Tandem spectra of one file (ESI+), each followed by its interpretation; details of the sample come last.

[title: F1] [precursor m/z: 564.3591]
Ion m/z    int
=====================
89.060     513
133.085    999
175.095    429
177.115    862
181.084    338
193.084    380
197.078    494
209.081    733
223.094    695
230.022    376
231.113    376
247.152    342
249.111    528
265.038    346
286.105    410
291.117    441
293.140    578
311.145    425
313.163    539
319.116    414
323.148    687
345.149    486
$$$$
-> Ion formula probably C24H54NO13+. Confidence 0.56. Eluted at 3.9 min.

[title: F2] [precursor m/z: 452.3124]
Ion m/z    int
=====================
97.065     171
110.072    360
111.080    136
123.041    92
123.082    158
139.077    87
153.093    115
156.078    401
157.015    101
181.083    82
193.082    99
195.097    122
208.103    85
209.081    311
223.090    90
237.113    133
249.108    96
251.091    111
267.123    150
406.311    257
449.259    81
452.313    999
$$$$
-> C24H42N3O5+; most likely C24H41N3O5 as [M+H]+. No structure assigned. Likely class: Carboxylic acids and derivatives. This scan alone may not settle the call. Confidence 0.86. Eluted at 4.7 min.
Ranked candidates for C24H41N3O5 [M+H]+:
- O=C(O)CCCCCCCCCCCCCCCCC(=O)NC(Cc1cnc[nH]1)C(=O)O (in silico), p=10%
- O=C(CCCCCCCC1OC1CCCCCCCCO)NC(Cc1cnc[nH]1)C(=O)O (in silico), p=3%
- something else, p=87%

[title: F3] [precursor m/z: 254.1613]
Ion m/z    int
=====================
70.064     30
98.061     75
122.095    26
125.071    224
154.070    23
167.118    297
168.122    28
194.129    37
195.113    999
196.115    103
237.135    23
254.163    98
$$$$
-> Fragments: 167.118 C9H15N2O+, 125.071 C6H9N2O+. [M+H]+ of C11H19N5O2; a weak lead is Verpacamide A, NC(N)=NCCCC1NC(=O)C2CCCN2C1=O or something close to it. Confidence 0.58. Eluted at 0.6 min.
Ranked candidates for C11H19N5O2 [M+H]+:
- Verpacamide A, NC(N)=NCCCC1NC(=O)C2CCCN2C1=O, p=58%
- something else, p=42%

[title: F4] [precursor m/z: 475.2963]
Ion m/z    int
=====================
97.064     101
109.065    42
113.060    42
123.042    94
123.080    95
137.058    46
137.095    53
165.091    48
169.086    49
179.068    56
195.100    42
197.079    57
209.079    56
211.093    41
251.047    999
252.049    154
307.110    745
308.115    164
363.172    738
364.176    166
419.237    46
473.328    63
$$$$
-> C28H44O4P+; most likely C28H43O4P as [M+H]+. No structure assigned. This scan alone may not settle the call. Confidence 0.82. Eluted at 8.1 min.
Ranked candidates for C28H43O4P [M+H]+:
- bis(2,4-ditert-butylphenyl) hydrogen phosphate, CC(C)(C)c1ccc(OP(=O)(O)Oc2ccc(C(C)(C)C)cc2C(C)(C)C)c(C(C)(C)C)c1, p=36%
- bis(2,6-ditert-butylphenyl) hydrogen phosphate, CC(C)(C)c1cccc(C(C)(C)C)c1OP(=O)(O)Oc1c(C(C)(C)C)cccc1C(C)(C)C, p=5%
- bis(4-tert-butylphenyl) 2-ethylhexyl phosphate, CCCCC(CC)COP(=O)(Oc1ccc(C(C)(C)C)cc1)Oc1ccc(C(C)(C)C)cc1, p=3%
- CC(C)(C)CC(C)(C)c1ccc(OP(=O)(O)Oc2ccc(C(C)(C)CC(C)(C)C)cc2)cc1, p=3%
- something else, p=53%

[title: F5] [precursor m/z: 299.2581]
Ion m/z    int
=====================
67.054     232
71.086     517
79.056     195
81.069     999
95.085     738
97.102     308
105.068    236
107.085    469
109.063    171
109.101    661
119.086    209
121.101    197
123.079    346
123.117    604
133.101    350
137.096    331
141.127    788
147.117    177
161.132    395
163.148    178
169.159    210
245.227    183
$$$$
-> Main product ions: 141.127 C9H17O+, 95.085 C7H11+, 81.069 C6H9+. [M+H]+ of C18H34O3; best candidate, uncertain: 10-Oxooctadecanoic acid, CCCCCCCCC(=O)CCCCCCCCC(=O)O. Likely class: Fatty Acyls. Confidence 0.63. Eluted at 7.3 min.
Ranked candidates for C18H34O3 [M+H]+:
- 10-Oxooctadecanoic acid, CCCCCCCCC(=O)CCCCCCCCC(=O)O, p=63%
- something else, p=37%

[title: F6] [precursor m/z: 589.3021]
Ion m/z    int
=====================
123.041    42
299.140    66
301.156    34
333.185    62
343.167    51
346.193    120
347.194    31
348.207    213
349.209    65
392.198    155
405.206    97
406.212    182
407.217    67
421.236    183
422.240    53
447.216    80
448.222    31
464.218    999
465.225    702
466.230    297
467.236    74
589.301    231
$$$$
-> Assigned ions: 465.225 C28H33O6+, 406.212 C24H28N3O3+, 348.207 C22H26N3O+, 346.193 C22H24N3O+. C33H41N4O6+; most likely C33H40N4O6 as [M+H]+. No structure assigned. Likely class: Tetrapyrroles and derivatives. Confidence 0.86. Eluted at 4.9 min.
Ranked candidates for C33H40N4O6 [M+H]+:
- CC=C1C(=CC2=NC(=Cc3[nH]c(CC4NC(=O)C(CC)=C4C)c(C)c3CCC(=O)O)C(CCC(=O)O)=C2C)NC(=O)C1C (in silico), p=13%
- something else, p=87%

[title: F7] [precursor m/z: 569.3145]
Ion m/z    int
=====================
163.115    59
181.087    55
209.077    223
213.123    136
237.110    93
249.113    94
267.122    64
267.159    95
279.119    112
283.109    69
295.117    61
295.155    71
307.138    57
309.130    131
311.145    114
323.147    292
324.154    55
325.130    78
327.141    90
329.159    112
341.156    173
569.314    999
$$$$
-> Ion formula probably C24H50NaO13+. This ion alone may not settle the call. Confidence 0.75. Eluted at 3.9 min.

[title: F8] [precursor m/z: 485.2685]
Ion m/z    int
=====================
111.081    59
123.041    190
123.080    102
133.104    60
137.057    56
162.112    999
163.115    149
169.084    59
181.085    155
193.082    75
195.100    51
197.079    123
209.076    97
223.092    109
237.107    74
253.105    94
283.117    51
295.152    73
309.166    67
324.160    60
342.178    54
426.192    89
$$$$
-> Tentative formulas, best first: C24H41N2O6S+ 0.10. Eluted at 5.6 min.

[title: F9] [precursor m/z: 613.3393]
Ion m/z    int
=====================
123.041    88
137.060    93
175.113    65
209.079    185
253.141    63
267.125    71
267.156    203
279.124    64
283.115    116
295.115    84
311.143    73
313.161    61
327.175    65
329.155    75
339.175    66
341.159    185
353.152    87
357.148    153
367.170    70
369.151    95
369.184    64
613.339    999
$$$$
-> [M+Na]+ of C26H54O14, probably HO-PEG13-OH, OCCOCCOCCOCCOCCOCCOCCOCCOCCOCCOCCOCCOCCO. This ion alone may not settle the call. Confidence 0.71. Eluted at 4.0 min.

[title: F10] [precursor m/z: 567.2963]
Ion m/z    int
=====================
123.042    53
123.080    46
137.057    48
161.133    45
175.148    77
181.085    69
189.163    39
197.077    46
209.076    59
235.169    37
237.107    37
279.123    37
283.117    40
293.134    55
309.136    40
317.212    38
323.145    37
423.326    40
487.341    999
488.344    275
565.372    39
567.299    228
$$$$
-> Fragment formulas: 487.341 C28H48NaO5+, 175.148 C13H19+, 161.133 C12H17+. Ion formula probably C28H48NaO8S+. Confidence 0.80. Eluted at 5.2 min.

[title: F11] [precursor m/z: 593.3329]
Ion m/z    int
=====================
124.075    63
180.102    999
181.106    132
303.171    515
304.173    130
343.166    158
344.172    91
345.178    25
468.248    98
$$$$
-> Fragments: 303.171 C17H23N2O3+, 180.102 C10H14NO2+. [M+H]+ of C33H44N4O6; best candidate, uncertain: Urobilinogen, CCC1=C(C)C(Cc2[nH]c(Cc3[nH]c(CC4NC(=O)C(C)=C4CC)c(C)c3CCC(=O)O)c(CCC(=O)O)c2C)NC1=O. Confidence 0.65. Eluted at 5.5 min.
Ranked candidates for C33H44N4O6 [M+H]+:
- Urobilinogen, CCC1=C(C)C(Cc2[nH]c(Cc3[nH]c(CC4NC(=O)C(C)=C4CC)c(C)c3CCC(=O)O)c(CCC(=O)O)c2C)NC1=O, p=65%
- CCC1=C(C)C(Cc2[nH]c(Cc3[nH]c(CC4NC(=O)C(CC)=C4C)c(C)c3CCC(=O)O)c(CCC(=O)O)c2C)NC1=O, p=6%
- something else, p=29%

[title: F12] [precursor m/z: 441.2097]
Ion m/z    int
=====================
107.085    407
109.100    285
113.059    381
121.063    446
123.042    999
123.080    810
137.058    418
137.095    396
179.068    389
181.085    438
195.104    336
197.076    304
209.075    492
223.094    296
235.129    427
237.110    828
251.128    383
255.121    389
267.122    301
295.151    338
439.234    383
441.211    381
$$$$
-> Ion formula probably C20H34NaO9+. This spectrum alone may not be enough to confirm it. Confidence 0.57. Eluted at 7.6 min.

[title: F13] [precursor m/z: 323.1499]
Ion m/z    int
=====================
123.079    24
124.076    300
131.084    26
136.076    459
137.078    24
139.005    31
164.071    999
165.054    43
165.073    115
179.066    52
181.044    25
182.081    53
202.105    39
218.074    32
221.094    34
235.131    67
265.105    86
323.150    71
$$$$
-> Ion formula probably C15H24NaO6+. This spectrum alone may not be enough to confirm it. Much of the strong signal is not assigned to this ion. Eluted at 3.8 min.

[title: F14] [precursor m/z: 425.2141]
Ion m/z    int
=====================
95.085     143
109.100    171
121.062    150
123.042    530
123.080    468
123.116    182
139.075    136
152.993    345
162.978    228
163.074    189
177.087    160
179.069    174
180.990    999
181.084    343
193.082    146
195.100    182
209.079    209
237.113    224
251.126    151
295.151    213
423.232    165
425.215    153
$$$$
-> C20H34NaO8+; most likely C20H34O8 as [M+Na]+. No structure assigned. This scan alone may not settle the call. Confidence 0.76. Eluted at 7.4 min.

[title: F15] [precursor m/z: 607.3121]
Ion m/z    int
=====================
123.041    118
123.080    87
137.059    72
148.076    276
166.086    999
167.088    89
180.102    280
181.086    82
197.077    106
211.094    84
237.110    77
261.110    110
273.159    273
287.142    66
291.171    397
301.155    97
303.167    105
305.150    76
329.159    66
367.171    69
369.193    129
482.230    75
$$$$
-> Assigned ions: 291.171 C16H23N2O3+, 166.086 C9H12NO2+. Ion formula probably C33H43N4O7+. Likely class: Tetrapyrroles and derivatives. Confidence 0.88. Eluted at 5.0 min.

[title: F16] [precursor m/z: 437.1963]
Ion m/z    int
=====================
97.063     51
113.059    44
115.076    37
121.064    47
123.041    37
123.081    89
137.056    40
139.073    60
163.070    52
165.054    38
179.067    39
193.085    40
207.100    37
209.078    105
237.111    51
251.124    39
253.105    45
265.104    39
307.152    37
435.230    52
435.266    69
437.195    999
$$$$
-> No annotation. Eluted at 5.9 min.

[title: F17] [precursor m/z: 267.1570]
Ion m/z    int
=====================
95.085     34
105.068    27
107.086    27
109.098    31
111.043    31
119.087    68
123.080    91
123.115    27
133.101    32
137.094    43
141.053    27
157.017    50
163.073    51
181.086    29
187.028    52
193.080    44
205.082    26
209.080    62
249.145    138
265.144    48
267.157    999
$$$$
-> Ion formula probably C15H23O4+. This scan alone may not settle the call. Eluted at 4.0 min.

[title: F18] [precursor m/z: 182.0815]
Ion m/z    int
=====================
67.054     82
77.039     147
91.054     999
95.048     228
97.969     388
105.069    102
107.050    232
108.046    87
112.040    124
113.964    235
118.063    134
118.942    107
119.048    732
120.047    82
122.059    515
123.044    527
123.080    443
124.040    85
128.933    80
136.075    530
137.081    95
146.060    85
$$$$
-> Assigned ions: 136.075 C8H10NO+, 119.048 C8H7O+, 91.054 C7H7+. [M+H]+ of C9H11NO3, probably Tyrosine, NC(Cc1ccc(O)cc1)C(=O)O. Likely class: Carboxylic acids and derivatives. Confidence 0.83. Eluted at 0.5 min.
Ranked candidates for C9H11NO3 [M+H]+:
- Tyrosine, NC(Cc1ccc(O)cc1)C(=O)O, p=83%
- something else, p=17%

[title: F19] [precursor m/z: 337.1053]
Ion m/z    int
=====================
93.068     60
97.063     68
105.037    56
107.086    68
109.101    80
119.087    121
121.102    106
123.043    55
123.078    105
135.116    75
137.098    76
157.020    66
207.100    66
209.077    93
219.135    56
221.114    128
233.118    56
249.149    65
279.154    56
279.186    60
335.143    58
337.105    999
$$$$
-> Ion formula C18H18NaO5+; adduct and structure open. This scan alone may not settle the call. Eluted at 6.2 min.

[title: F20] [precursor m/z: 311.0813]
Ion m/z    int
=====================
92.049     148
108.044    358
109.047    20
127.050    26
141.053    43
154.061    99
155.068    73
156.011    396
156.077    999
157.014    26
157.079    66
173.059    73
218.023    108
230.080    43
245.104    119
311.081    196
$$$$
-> Fragments: 156.077 C6H10N3O2+, 156.011 C6H6NO2S+, 108.044 C6H6NO+, 92.049 C6H6N+. [M+H]+ of C12H14N4O4S, probably Sulfadimethoxine, COc1cc(NS(=O)(=O)c2ccc(N)cc2)nc(OC)n1. Likely class: Benzene and substituted derivatives. Confidence 0.79. Eluted at 4.4 min.
Ranked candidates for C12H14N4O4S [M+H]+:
- Sulfadimethoxine, COc1cc(NS(=O)(=O)c2ccc(N)cc2)nc(OC)n1, p=79%
- sulphamoprine, COc1cc(OC)nc(NS(=O)(=O)c2ccc(N)cc2)n1, p=9%
- Sulfadoxine, COc1ncnc(NS(=O)(=O)c2ccc(N)cc2)c1OC, p=5%
- something else, p=7%

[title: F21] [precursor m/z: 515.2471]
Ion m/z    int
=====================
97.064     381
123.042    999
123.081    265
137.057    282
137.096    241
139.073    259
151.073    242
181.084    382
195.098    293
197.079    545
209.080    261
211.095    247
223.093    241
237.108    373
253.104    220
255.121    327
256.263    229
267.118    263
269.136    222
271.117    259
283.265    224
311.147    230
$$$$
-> Ion formula probably C21H35N6O9+. This spectrum alone may not be enough to confirm it. Confidence 0.64. Eluted at 8.1 min.

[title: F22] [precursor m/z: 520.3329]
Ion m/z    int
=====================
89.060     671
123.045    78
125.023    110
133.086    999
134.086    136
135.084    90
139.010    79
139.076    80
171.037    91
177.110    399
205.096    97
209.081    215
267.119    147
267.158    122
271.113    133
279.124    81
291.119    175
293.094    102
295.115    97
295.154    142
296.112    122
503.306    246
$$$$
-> Main product ions: 503.306 C22H47O12+, 267.158 C15H23O4+, 133.086 C6H13O3+, 89.060 C4H9O2+. [M+NH4]+ of C22H46O12, probably undecaethylene glycol, OCCOCCOCCOCCOCCOCCOCCOCCOCCOCCOCCO. Likely class: Organooxygen compounds. Confidence 0.74. Eluted at 3.8 min.
Ranked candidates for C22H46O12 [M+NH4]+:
- undecaethylene glycol, OCCOCCOCCOCCOCCOCCOCCOCCOCCOCCOCCO, p=74%
- something else, p=26%

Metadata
Acquired on: maXis
Sample metadata: method: C18 RP-UHPLC, positive ESI, Bruker maXis Impact HD; run type: blank
Dataset: feeding study
